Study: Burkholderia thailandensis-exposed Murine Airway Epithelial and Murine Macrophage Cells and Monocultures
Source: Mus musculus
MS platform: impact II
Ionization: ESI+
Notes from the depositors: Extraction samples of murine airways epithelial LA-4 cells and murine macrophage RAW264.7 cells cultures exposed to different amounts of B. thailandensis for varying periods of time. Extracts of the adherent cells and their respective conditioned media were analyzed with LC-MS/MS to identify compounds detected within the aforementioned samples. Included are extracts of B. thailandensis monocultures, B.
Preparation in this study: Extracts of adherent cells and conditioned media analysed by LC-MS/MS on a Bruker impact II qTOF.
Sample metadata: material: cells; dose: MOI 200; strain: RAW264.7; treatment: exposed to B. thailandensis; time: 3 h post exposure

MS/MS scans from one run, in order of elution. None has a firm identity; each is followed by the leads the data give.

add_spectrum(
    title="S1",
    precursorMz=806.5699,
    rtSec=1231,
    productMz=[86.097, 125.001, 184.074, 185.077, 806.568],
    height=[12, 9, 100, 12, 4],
    label=["C5H12N+", "C2H6O4P+", "", "", "C46H81NO8P+ (precursor)"]
)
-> C46H81NO8P+; most likely C46H80NO8P as [M+H]+. No structure assigned. Class: Glycerophospholipids. This scan alone may not settle the call.

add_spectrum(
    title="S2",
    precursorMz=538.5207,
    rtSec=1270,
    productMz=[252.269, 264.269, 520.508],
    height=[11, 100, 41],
    label=["C17H34N+", "C18H34N+", "C34H66NO2+"]
)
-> Tentatively the lipid Cer 34:1;O2 (C34H67NO3, [M+H]+).

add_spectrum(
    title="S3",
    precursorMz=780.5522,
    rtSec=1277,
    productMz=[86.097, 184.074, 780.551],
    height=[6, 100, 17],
    label=["C5H12N+", "", "C44H79NO8P+ (precursor)"]
)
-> C44H79NO8P+; most likely C44H78NO8P as [M+H]+. No structure assigned.

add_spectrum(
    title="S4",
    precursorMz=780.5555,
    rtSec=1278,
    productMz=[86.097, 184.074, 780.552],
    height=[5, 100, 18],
    label=["C5H12N+", "", "C44H79NO8P+ (precursor)"]
)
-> C44H79NO8P+; most likely C44H78NO8P as [M+H]+. No structure assigned. Class: Glycerophospholipids.

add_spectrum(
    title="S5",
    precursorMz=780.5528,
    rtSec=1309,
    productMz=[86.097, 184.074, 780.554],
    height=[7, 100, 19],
    label=["C5H12N+", "", "C44H79NO8P+ (precursor)"]
)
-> Tentative composition C44H79NO8P+.

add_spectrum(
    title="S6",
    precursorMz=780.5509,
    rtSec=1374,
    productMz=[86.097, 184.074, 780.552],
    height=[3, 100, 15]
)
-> C44H79NO8P+; most likely C44H78NO8P as [M+H]+. No structure assigned. Class: Glycerophospholipids.

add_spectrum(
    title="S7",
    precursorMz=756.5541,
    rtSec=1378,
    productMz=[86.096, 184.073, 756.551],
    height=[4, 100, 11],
    label=["C5H12N+", "", "C42H79NO8P+ (precursor)"]
)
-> C42H79NO8P+; most likely C42H78NO8P as [M+H]+. No structure assigned. Class: Glycerophospholipids.
